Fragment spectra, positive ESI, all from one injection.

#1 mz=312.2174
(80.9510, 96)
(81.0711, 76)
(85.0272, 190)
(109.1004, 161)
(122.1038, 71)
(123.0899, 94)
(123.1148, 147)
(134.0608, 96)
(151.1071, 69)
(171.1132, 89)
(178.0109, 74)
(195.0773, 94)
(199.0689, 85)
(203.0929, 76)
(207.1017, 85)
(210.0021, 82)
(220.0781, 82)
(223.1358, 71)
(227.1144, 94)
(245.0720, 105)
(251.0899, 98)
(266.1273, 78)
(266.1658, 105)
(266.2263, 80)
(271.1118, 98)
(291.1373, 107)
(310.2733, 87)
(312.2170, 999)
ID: Composition C17H30NO4+; not identified further. This scan alone may not settle the call. Retention 4.0 min.

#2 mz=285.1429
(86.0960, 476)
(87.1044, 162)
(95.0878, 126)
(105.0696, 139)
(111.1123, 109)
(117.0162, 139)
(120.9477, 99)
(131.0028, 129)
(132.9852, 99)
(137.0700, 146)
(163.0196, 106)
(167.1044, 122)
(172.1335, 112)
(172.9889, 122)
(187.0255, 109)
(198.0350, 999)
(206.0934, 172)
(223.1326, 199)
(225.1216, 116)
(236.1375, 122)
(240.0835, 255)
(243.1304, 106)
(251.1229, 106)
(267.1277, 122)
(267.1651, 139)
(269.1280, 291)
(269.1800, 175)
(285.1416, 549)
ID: Composition C17H21N2S+; not identified further. This scan alone may not settle the call. Some main peaks are unassigned, so the spectrum may be mixed. Retention 4.0 min.

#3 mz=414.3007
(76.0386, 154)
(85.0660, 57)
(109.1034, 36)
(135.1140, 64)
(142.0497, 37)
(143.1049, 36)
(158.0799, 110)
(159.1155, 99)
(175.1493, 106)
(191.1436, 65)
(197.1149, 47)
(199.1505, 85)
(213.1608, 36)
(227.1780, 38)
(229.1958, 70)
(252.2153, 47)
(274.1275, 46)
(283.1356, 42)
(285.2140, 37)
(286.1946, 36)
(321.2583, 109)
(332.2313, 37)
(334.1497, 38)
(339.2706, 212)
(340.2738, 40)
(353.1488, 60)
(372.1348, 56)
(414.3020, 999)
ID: Best ion formula, uncertain: C26H40NO3+. Retention 4.1 min.

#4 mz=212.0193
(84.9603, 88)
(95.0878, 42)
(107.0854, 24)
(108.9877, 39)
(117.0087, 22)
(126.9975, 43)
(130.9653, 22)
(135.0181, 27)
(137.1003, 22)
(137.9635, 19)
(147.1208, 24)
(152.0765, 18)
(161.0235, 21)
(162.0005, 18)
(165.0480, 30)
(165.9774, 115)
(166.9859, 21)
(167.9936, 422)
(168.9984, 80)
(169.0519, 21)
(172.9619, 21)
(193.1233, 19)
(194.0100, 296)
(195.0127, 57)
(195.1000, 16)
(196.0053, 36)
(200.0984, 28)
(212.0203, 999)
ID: Composition C9H10NOS2+; not identified further. This scan alone may not settle the call. Retention 3.9 min.

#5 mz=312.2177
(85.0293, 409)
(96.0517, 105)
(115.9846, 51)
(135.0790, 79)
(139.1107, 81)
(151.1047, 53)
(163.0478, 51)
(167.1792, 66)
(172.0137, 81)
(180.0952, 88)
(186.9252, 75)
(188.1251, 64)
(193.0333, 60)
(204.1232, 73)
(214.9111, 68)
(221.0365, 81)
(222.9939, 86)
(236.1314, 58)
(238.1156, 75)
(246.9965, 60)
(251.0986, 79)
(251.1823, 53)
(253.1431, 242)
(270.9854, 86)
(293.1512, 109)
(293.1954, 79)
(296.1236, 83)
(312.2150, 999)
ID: Composition C17H30NO4+; not identified further. This scan alone may not settle the call. Retention 3.9 min.

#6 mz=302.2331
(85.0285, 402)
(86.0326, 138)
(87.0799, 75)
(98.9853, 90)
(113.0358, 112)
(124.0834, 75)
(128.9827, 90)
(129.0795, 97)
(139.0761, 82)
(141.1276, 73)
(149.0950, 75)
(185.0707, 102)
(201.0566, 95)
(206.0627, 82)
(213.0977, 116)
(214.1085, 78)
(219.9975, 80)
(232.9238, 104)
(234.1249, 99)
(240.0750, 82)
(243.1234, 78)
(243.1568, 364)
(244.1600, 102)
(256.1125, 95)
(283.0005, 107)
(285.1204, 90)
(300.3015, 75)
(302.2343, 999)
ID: Small ions: 141.1276 C9H17O+, 87.0799 C5H11O+, 85.0285 C4H5O2+. Formula: undetermined. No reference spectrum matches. Retention 4.1 min.

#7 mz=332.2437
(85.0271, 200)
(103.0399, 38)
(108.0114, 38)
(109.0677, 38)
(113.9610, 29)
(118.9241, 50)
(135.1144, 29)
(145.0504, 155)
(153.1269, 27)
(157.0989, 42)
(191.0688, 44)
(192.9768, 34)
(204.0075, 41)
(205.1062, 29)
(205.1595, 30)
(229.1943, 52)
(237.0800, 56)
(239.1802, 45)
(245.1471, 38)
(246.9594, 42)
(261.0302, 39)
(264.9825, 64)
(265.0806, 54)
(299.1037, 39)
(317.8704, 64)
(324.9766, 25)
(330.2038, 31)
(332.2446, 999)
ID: Small ions: 153.1269 C10H17O+, 145.0504 C7H5N4+. Formula: undetermined. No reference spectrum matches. Retention 3.8 min.

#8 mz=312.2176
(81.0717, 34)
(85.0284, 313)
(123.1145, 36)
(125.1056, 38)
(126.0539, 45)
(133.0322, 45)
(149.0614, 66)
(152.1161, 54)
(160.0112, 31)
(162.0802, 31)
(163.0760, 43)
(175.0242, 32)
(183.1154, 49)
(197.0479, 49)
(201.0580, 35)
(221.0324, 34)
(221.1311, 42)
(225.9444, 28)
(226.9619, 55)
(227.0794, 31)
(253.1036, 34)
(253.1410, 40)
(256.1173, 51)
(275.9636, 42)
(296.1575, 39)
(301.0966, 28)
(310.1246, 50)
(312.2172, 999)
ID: Composition C17H30NO4+; not identified further. This scan alone may not settle the call. Retention 4.0 min.

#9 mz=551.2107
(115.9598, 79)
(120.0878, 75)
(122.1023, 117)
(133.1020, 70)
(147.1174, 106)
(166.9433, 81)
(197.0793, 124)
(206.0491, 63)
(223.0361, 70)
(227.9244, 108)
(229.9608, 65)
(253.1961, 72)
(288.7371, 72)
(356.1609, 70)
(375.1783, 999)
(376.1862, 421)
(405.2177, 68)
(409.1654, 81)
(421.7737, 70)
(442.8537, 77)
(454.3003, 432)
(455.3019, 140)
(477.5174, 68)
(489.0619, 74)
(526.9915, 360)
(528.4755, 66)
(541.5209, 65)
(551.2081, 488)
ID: Best ion formula, uncertain: C25H36NaO12+. Retention 4.1 min.
Peak formulas, by exact mass: 147.1174 = C11H15+ | 223.0361 = C12H8NaO3+ | 375.1783 = C19H28NaO6+ loss of C6H8O6 | 551.2081 = C25H36NaO12+ precursor

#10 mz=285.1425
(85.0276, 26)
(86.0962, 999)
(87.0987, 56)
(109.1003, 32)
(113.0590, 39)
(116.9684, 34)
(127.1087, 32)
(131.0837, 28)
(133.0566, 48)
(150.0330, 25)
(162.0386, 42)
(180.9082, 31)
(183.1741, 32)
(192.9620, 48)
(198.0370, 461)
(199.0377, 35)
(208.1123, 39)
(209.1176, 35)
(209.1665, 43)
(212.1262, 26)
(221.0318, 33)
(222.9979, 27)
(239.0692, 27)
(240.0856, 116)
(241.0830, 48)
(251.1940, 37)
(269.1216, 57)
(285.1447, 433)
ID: Tentatively Promethazine, CC(CN1c2ccccc2Sc2ccccc21)N(C)C (C17H20N2S, [M+H]+). Class: Benzothiazines. This scan alone may not settle the call. Retention 3.9 min.
Structure candidates for C17H20N2S [M+H]+, most likely first: 0.52 Promethazine, CC(CN1c2ccccc2Sc2ccccc21)N(C)C | 0.05 promazine, CN(C)CCCN1c2ccccc2Sc2ccccc21 | 0.43 other
Peak formulas, by exact mass: 86.0962 = C5H12N+ loss of C12H9NS | 198.0370 = C12H8NS+ loss of C5H13N | 285.1447 = C17H21N2S+ precursor

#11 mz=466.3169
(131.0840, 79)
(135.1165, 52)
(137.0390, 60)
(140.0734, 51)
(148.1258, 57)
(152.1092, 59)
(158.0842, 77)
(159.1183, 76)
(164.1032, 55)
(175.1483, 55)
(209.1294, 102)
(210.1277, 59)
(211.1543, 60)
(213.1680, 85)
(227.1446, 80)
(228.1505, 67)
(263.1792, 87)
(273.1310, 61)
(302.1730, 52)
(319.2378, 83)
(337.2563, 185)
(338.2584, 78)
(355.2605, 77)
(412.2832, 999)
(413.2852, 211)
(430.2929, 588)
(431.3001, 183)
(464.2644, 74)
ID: Composition C26H44NO6+; not identified further. This scan alone may not settle the call. Retention 4.0 min.

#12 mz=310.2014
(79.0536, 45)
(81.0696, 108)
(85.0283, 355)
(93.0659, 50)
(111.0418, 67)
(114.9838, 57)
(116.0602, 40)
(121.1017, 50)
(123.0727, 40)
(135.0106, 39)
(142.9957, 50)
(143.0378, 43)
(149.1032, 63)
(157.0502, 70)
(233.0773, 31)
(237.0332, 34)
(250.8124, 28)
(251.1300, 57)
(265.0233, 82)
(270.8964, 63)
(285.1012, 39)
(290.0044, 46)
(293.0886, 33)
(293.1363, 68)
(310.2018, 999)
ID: Composition C17H28NO4+; not identified further. Retention 3.8 min.

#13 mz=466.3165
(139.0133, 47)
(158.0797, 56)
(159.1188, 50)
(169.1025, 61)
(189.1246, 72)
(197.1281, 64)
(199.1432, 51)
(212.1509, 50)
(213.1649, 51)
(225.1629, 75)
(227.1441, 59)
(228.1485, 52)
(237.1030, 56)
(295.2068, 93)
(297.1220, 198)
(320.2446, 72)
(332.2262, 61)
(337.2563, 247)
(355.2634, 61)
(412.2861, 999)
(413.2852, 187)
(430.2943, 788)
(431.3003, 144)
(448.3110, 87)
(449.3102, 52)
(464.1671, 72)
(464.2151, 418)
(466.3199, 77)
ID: Composition C26H44NO6+; not identified further. This scan alone may not settle the call. Retention 4.0 min.

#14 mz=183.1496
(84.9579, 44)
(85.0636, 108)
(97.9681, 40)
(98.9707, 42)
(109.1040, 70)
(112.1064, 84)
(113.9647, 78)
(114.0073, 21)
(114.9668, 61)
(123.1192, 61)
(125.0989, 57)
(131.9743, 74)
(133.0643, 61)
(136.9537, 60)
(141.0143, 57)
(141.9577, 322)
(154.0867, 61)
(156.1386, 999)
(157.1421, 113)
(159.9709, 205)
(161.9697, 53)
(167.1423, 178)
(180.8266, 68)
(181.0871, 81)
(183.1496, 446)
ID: Ion C10H19N2O+, likely [M+H]+ of C10H18N2O; structure open. This scan alone may not settle the call. Retention 4.1 min.
Peak formulas, by exact mass: 156.1386 = C9H18NO+ loss of HCN | 183.1496 = C10H19N2O+ precursor

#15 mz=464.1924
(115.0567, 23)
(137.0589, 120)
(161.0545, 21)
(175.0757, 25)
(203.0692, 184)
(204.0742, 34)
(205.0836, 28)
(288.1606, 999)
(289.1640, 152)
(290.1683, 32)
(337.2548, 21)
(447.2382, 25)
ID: Best ion formula, uncertain: C23H30NO9+. This scan alone may not settle the call. Retention 3.8 min.

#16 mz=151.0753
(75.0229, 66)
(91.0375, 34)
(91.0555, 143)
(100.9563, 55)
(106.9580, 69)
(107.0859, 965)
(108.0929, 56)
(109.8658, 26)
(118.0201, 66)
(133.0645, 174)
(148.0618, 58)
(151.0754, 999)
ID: Ion C9H11O2+, likely [M+H]+ of C9H10O2; structure open. This scan alone may not settle the call. Retention 4.1 min.
Structure candidates for C9H10O2 [M+H]+, most likely first: 0.09 3,4-Dimethylbenzoic acid, Cc1ccc(C(=O)O)cc1C | 0.05 3,5-dimethylbenzoic acid, Cc1cc(C)cc(C(=O)O)c1 | 0.86 other
Peak formulas, by exact mass: 107.0859 = C8H11+ loss of CO2 | 133.0645 = C9H9O+ loss of H2O | 151.0754 = C9H11O2+ precursor

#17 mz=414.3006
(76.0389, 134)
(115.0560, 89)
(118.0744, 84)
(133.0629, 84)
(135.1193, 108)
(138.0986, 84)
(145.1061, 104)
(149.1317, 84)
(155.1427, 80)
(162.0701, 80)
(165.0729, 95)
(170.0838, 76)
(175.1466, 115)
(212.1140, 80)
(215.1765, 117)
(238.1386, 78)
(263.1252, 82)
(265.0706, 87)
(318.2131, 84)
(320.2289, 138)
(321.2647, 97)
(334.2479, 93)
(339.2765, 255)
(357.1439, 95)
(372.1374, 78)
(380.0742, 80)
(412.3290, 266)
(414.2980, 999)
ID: Best ion formula, uncertain: C26H40NO3+. Retention 4.1 min.

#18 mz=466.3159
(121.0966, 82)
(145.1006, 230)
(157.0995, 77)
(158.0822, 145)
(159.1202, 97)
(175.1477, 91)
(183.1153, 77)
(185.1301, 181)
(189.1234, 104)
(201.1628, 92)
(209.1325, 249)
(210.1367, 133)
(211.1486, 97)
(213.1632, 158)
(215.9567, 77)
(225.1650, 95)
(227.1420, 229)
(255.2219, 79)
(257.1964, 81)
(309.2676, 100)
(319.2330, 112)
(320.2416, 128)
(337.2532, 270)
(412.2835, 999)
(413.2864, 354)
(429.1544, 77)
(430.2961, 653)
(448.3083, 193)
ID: [M+H]+ of C26H43NO6; probably glycocholic acid, CC(CCC(=O)NCC(=O)O)C1CCC2C3C(O)CC4CC(O)CCC4(C)C3CC(O)C12C or a near isomer. Retention 4.0 min.

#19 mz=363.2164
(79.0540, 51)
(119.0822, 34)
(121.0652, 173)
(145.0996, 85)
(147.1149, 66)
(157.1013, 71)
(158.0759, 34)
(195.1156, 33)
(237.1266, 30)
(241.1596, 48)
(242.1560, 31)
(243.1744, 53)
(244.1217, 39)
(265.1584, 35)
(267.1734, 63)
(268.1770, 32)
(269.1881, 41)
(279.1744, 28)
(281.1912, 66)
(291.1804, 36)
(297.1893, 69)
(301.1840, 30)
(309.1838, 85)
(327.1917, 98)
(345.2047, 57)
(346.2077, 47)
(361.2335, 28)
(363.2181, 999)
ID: Tentatively Hydrocortisone, CC12CCC(=O)C=C1CCC1C2C(O)CC2(C)C1CCC2(O)C(=O)CO or a related isomer (C21H30O5, [M+H]+). Retention 3.7 min.

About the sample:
Sample origin: Homo sapiens
Acquired on: maXis 4G
Preparation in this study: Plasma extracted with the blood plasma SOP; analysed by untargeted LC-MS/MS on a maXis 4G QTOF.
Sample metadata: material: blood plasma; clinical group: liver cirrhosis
Study: Nobel twin study blood plasma
